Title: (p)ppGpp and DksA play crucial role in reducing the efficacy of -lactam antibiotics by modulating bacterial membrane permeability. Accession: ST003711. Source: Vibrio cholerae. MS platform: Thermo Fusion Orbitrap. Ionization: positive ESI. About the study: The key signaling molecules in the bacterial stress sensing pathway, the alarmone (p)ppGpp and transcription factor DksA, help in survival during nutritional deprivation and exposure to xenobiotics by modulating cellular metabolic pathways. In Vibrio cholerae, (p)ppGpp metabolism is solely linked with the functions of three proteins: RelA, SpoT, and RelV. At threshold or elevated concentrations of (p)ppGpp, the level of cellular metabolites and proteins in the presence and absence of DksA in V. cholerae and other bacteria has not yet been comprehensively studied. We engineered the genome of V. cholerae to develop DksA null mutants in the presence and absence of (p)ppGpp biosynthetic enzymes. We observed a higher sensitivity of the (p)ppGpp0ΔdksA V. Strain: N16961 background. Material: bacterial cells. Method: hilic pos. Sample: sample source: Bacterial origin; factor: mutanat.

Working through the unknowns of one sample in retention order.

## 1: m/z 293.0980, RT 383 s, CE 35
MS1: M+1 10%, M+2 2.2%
56.0497:68[C3H6N+] 57.0703:293[C4H9+] 59.0496:678[C3H7O+] 60.0447:56[C2H6NO+] 60.0527:49 69.0702:30 71.0860:331[C5H11+] 72.0893:43 74.0605:118[C3H8NO+] 85.1017:266[C6H13+] 86.0605:252[C4H8NO+] 86.1049:43 88.0397:90[C3H6NO2+] 102.0555:92[C4H8NO2+] 114.0555:149[C5H8NO2+] 117.0915:60[C6H13O2+] 132.0662:773[C5H10NO3+] 149.0238:98[C8H5O3+] 160.0611:999[C6H10NO4+] 293.0992:81[precursor]
Call: Likely EDTA, O=C(O)CN(CCN(CC(=O)O)CC(=O)O)CC(=O)O (C10H16N2O8, [M+H]+). (p = 0.71).
Structure candidates for C10H16N2O8 [M+H]+, most likely first: EDTA, O=C(O)CN(CCN(CC(=O)O)CC(=O)O)CC(=O)O, p=71%; O=CC(O)N(CCN(CC(=O)O)CC(=O)O)CC(=O)O, p=5%; O=COCN(CCN(COC=O)CC(=O)O)CC(=O)O, p=4%; C=COON(CCN(CC(=O)O)CC(=O)O)OOC=C, p=3%; not listed, p=17%

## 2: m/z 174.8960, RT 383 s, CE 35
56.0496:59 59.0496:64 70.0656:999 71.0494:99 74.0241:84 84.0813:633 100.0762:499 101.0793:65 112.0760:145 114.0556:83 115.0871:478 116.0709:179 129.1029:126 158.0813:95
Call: Unassigned. The spectrum may be mixed.

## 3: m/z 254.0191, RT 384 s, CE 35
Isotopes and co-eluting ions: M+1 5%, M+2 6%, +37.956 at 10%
148.0951:179 170.9145:224 188.9254:149 192.9662:193[C3H7KO5P+] 210.9773:680[C3H9KO6P+] 254.0203:999[precursor]
Call: Likely glycerol-3-phosphoethanolamine, NCCOP(=O)(O)OCC(O)CO (C5H14NO6P, [M+K]+). This ion alone may not settle the call. (p = 0.81)

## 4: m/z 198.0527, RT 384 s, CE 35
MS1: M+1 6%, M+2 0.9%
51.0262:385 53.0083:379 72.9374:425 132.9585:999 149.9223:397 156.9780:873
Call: Composition C5H13NO5P+; not identified further. This ion alone may not settle the call. Some main peaks are unassigned, so the spectrum may be mixed.

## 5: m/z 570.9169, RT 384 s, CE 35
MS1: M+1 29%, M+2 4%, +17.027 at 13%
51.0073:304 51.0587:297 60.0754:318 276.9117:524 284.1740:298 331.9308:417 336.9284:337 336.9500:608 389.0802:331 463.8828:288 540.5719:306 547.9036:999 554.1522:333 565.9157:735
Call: Likely inorganic or metal-containing ion. (p = 0.65)

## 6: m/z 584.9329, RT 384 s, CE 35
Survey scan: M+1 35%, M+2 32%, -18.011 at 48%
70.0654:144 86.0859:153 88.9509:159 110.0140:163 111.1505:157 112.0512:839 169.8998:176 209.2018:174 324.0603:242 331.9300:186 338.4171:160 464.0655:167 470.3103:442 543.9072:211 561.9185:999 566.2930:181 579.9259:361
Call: Unknown.

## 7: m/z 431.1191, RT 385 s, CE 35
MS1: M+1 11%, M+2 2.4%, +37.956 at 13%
62.0605:329[C2H8NO+] 173.0216:59[C3H10O6P+] 198.0534:351[C5H13NO5P+] 216.0640:999[C5H15NO6P+]
Call: Tentative composition C10H29N2O12P2+. Likely class: Glycerophospholipids. (p = 0.84)

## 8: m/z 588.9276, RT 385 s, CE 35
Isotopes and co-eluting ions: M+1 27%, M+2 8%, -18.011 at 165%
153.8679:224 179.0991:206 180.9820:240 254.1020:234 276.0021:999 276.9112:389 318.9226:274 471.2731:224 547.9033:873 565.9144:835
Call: Likely inorganic or metal-containing ion. (p = 0.65)

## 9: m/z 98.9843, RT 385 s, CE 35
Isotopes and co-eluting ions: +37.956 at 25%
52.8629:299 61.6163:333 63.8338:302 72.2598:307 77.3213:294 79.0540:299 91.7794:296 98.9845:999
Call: Composition H4O4P+; not identified further. Possibly formed in the source. Some main peaks are unassigned, so the spectrum may be mixed.

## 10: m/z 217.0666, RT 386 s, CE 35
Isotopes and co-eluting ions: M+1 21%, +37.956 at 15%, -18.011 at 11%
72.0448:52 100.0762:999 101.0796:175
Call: C5H15NO6P+; most likely C5H14NO6P as [M+H]+. No structure assigned. The selected precursor is its M+1 isotope peak. (p = 0.79)

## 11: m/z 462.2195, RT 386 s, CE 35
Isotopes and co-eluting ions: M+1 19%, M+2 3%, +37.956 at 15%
73.0472:106 82.0656:127[C5H8N+] 91.0579:49 128.0712:791[C6H10NO2+] 130.0505:36 149.0456:49 167.0564:30 173.0928:999[C7H13N2O3+] 184.0612:93[C8H10NO4+] 199.1085:144[C9H15N2O3+] 201.0876:63[C8H13N2O4+] 239.1035:176[C11H15N2O4+] 244.1308:42[C10H18N3O4+] 262.1408:170[C10H20N3O5+] 284.1259:61[C12H18N3O5+] 302.1357:172[C12H20N3O6+] 338.1357:52[C15H20N3O6+] 341.0200:41 355.1631:40 359.0298:161 373.1733:436[C15H25N4O7+] 391.1836:51[C15H27N4O8+] 429.0912:110 444.2113:37 462.2213:411[precursor]
Call: Tentatively Ala-gamma-Glu-meso-Dap-Ala, CC(N)C(=O)NC(CCC(=O)NC(CCCC(N)C(=O)O)C(=O)NC(C)C(=O)O)C(=O)O or a related isomer (C18H31N5O9, [M+H]+). Likely class: Carboxylic acids and derivatives. (p = 0.68).
Structure candidates for C18H31N5O9 [M+H]+, most likely first: Ala-gamma-Glu-meso-Dap-Ala, CC(N)C(=O)NC(CCC(=O)NC(CCCC(N)C(=O)O)C(=O)NC(C)C(=O)O)C(=O)O, p=68%; not listed, p=32%

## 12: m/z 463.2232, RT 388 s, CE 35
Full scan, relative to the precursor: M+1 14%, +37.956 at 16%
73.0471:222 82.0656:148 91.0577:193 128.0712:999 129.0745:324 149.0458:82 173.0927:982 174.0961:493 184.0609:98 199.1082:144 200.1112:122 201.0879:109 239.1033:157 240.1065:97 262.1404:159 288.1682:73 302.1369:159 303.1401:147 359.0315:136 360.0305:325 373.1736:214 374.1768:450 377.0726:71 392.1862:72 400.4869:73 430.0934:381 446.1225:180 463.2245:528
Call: Tentatively Ala-gamma-Glu-meso-Dap-Ala, CC(N)C(=O)NC(CCC(=O)NC(CCCC(N)C(=O)O)C(=O)NC(C)C(=O)O)C(=O)O or a related isomer (C18H31N5O9, [M+H]+). Likely class: Carboxylic acids and derivatives. The selected precursor is its M+1 isotope peak. (p = 0.62)

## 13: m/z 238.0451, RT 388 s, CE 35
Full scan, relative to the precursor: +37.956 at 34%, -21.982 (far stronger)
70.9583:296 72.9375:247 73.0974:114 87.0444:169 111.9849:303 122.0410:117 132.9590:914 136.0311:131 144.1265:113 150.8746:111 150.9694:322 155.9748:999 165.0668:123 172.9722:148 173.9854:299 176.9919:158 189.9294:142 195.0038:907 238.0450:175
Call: Tentative composition C5H14NNaO6P+. A better scan would help confirm this. Some main peaks are unassigned, so the spectrum may be mixed.

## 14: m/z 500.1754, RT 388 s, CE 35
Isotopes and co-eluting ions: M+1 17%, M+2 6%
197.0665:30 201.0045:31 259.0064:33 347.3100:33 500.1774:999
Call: Composition C18H31KN5O9+; not identified further. This ion alone may not settle the call.

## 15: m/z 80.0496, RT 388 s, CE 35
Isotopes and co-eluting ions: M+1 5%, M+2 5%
51.5754:22 53.0390:91[C4H5+] 57.5923:17 80.0499:999[precursor]
Call: Composition C5H6N+; not identified further. A better scan would help confirm this. (p = 0.96)

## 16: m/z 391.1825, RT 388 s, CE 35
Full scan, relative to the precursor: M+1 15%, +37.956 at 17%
82.0656:107[C5H8N+] 84.0449:57[C4H6NO+] 128.0712:999[C6H10NO2+] 130.0503:50[C5H8NO3+] 149.0240:40[C8H5O3+] 173.0928:268[C7H13N2O3+] 174.0766:50[C7H12NO4+] 184.0612:67[C8H10NO4+] 191.1034:396[C7H15N2O4+] 193.0977:51[C10H13N2O2+] 201.0876:55[C8H13N2O4+] 239.1033:36 257.1137:70[C11H17N2O5+] 302.1356:52[C12H20N3O6+] 320.1465:189[C12H22N3O7+] 328.1518:36 356.1477:31 373.1741:61[C15H25N4O7+] 391.1840:402[precursor]
Call: Tentatively alanyl-gamma-glutamyl-meso-diaminopimelic acid, CC(N)C(=O)NC(CCC(=O)NC(CCCC(N)C(=O)O)C(=O)O)C(=O)O or a related isomer (C15H26N4O8, [M+H]+). Likely class: Carboxylic acids and derivatives. (p = 0.63).
Structure candidates for C15H26N4O8 [M+H]+, most likely first: alanyl-gamma-glutamyl-meso-diaminopimelic acid, CC(N)C(=O)NC(CCC(=O)NC(CCCC(N)C(=O)O)C(=O)O)C(=O)O, p=63%; not listed, p=37%

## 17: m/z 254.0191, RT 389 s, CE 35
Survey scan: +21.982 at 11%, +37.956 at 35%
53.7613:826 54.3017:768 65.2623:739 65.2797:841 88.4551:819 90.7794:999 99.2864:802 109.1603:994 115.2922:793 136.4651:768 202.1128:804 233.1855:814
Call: Tentative composition C5H14KNO6P+. This ion alone may not settle the call. Some main peaks are unassigned, so the spectrum may be mixed.

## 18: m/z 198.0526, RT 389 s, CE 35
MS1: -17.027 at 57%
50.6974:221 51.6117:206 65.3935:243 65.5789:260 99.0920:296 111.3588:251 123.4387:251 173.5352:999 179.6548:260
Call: Tentative composition C5H13NO5P+. This ion alone may not settle the call. Some main peaks are unassigned, so the spectrum may be mixed.

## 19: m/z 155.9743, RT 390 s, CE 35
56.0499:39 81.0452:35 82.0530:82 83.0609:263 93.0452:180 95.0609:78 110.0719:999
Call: No confident match or formula. The spectrum may be mixed.
